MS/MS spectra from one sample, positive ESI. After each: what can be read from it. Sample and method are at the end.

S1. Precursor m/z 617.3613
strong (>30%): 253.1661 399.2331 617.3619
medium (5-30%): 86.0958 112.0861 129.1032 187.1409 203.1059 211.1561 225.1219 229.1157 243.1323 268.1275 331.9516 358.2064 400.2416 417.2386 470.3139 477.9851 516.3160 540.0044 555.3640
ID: Ion formula probably C26H49N8O9+. It comes off at 3.2 min.
Fragment ions: 86.0958 = C5H12N+; 112.0861 = C5H10N3+; 203.1059 = C13H15O2+; 253.1661 = C12H21N4O2+; 555.3640 = C25H47N8O6+; 617.3619 = C26H49N8O9+ (precursor)

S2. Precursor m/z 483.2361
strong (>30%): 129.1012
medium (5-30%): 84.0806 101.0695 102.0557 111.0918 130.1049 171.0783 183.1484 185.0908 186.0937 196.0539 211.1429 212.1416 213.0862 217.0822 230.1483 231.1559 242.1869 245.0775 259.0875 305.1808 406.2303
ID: Fragments with one fitting formula: 111.0918 C6H11N2+, 102.0557 C4H8NO2+, 84.0806 C5H10N+. No formula scored well. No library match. It comes off at 2.7 min.

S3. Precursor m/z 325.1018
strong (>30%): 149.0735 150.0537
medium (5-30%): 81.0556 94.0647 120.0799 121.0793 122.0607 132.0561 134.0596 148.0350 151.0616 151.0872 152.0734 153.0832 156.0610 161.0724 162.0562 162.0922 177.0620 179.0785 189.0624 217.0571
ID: Fragments with one fitting formula: 122.0607 C7H8NO+, 120.0799 C8H10N+, 94.0647 C6H8N+. No formula scored well. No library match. It comes off at 2.6 min.

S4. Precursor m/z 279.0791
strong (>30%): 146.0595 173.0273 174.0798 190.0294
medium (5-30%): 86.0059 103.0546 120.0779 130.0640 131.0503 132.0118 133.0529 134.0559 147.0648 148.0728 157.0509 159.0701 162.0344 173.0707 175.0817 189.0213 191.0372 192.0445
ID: Likely O=C(O)C1CSC(Cc2c[nH]c3ccc(O)cc23)N1 (C13H14N2O3S, [M+H]+). Class: Carboxylic acids and derivatives. It comes off at 2.6 min.
Fragment ions: 86.0059 = C3H4NS+; 103.0546 = C8H7+; 130.0640 = C9H8N+ indolylmethyl (quinolinium); 132.0118 = C4H6NO2S+ from *C1NC(C(=O)O)CS1; 133.0529 = C8H7NO+•; 146.0595 = C9H8NO+ from *Cc1c[nH]c2ccc(O)cc12; 173.0273 = C7H9O3S+; 173.0707 = C10H9N2O+
Structure candidates for C13H14N2O3S [M+H]+, most likely first: O=C(O)C1CSC(Cc2c[nH]c3ccc(O)cc23)N1: 73%; not listed: 27%

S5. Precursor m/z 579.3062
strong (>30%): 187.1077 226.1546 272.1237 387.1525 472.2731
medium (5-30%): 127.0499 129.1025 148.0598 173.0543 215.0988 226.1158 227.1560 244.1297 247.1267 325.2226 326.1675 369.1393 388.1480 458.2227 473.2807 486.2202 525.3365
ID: Fragments with one fitting formula: 173.0543 C6H9N2O4+, 129.1025 C6H13N2O+, 127.0499 C5H7N2O2+. No formula scored well. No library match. It comes off at 3.6 min.

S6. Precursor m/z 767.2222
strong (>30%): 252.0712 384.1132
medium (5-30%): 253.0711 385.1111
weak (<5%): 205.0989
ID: Likely S-N6-succinyladenosine, O=C(O)CC(Nc1ncnc2c1ncn2C1OC(CO)C(O)C1O)C(=O)O (C14H17N5O8, [2M+H]+). Class: Purine nucleosides. Another ion of the same compound would help confirm this. It comes off at 2.4 min.

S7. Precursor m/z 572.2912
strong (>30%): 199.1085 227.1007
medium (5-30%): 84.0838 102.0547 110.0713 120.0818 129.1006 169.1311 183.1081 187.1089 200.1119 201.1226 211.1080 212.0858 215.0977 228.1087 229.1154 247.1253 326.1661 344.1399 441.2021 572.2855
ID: Ion formula probably C25H42N5O10+. It comes off at 3.4 min.
Fragment ions: 102.0547 = C4H8NO2+; 110.0713 = C5H8N3+; 183.1081 = C4H15N4O4+; 199.1085 = C9H15N2O3+; 201.1226 = C9H17N2O3+; 211.1080 = C10H15N2O3+; 215.0977 = C4H15N4O6+; 229.1154 = C5H17N4O6+; 326.1661 = C10H24N5O7+; 344.1399 = C9H22N5O9+; 441.2021 = C24H29N2O6+; 572.2855 = C25H42N5O10+ (precursor)

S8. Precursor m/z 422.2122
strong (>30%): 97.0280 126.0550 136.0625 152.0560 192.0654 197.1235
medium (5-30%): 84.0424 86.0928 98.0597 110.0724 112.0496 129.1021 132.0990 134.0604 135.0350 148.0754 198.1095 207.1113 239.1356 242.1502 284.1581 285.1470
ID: Losses from the precursor: C6H12O6 to 242.1502. Fragments with one fitting formula: 126.0550 C6H8NO2+, 112.0496 C4H6N3O+. No formula scored well. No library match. It comes off at 2.5 min.

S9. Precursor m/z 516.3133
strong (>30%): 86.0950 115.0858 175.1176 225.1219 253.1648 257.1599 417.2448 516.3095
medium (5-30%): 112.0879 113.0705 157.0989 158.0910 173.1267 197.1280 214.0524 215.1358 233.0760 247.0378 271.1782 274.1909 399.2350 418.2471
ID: Ion C22H42N7O7+, likely [M+H]+ of C22H41N7O7; structure open. A better scan would help confirm this. It comes off at 3.4 min.
Fragment ions: 113.0705 = C5H9N2O+; 115.0858 = C5H11N2O+; 197.1280 = C10H17N2O2+; 233.0760 = C8H13N2O6+; 257.1599 = C11H21N4O3+; 274.1909 = C16H24N3O+; 417.2448 = C17H33N6O6+; 516.3095 = C22H42N7O7+ (precursor)

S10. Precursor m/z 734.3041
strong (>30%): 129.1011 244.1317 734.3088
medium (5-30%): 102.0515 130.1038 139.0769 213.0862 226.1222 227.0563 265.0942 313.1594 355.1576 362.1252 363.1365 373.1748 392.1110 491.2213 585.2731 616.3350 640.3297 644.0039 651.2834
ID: Ion C29H48N7O13S+, likely [M+H]+ of C29H47N7O13S; structure open. A better scan would help confirm this. It comes off at 2.8 min.
Fragment ions: 213.0862 = C9H13N2O4+; 640.3297 = C28H46N7O10+; 734.3088 = C29H48N7O13S+ (precursor)

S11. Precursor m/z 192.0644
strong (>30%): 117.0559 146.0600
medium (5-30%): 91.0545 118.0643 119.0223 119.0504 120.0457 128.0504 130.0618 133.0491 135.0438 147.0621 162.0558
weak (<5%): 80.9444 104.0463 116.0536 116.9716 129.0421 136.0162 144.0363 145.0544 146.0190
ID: Losses from the precursor: CH2O2 to 146.0600, C2H2O3 to 118.0643. Fragments with one fitting formula: 118.0643 C8H8N+, 91.0545 C7H7+. No formula scored well. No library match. It comes off at 2.8 min.

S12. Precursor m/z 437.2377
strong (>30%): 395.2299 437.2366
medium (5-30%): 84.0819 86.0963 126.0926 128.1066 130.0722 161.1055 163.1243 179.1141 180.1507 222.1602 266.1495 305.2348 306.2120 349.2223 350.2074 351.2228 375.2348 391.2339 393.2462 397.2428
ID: Composition C21H33N4O6+; not identified further. It comes off at 2.8 min.

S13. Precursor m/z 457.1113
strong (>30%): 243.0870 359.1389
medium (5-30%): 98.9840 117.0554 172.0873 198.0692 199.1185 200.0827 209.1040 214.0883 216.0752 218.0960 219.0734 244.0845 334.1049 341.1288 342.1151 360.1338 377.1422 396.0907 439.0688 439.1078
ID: Likely flavin mononucleotide, Cc1cc2nc3c(O)nc(=O)nc-3n(CC(O)C(O)C(O)COP(=O)(O)O)c2cc1C (C17H21N4O9P, [M+H]+). Class: Pteridines and derivatives. It comes off at 3.0 min.
Fragment ions: 98.9840 = H4O4P+; 117.0554 = C5H9O3+; 199.1185 = C8H15N4O2+; 218.0960 = C16H12N+; 244.0845 = C9H15N3O3P+
Structure candidates for C17H21N4O9P [M+H]+, most likely first: flavin mononucleotide, Cc1cc2nc3c(O)nc(=O)nc-3n(CC(O)C(O)C(O)COP(=O)(O)O)c2cc1C: 80%; Cc1cc2nc3c(=O)[nH]c(=O)nc-3n(CC(O)C(OP(=O)(O)O)C(O)CO)c2cc1C: 3%; not listed: 17%

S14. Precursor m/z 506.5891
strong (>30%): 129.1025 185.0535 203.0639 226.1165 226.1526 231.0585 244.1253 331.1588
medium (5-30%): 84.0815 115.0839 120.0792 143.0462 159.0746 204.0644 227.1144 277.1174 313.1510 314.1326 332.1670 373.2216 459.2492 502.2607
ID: Fragments with one fitting formula: 129.1025 C6H13N2O+, 84.0815 C5H10N+. No formula scored well. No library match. It comes off at 3.3 min.

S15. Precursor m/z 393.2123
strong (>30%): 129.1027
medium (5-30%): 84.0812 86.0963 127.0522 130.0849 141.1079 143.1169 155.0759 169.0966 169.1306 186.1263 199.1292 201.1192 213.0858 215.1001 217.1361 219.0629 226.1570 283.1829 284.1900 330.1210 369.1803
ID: Fragments with one fitting formula: 129.1027 C6H13N2O+, 86.0963 C5H12N+, 84.0812 C5H10N+. No formula scored well. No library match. It comes off at 3.5 min.

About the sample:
Sample origin: Mus musculus
MS platform: maXis
Material: jejunum
Health: healthy
Extract: methanol-water (7:3)
Method: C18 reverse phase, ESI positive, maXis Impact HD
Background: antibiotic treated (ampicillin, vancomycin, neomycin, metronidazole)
Treatment: gavage of phenylalanocholic, leucocholic and tyrosocholic acid mix
Title: Antibiotic Mice All Tissue
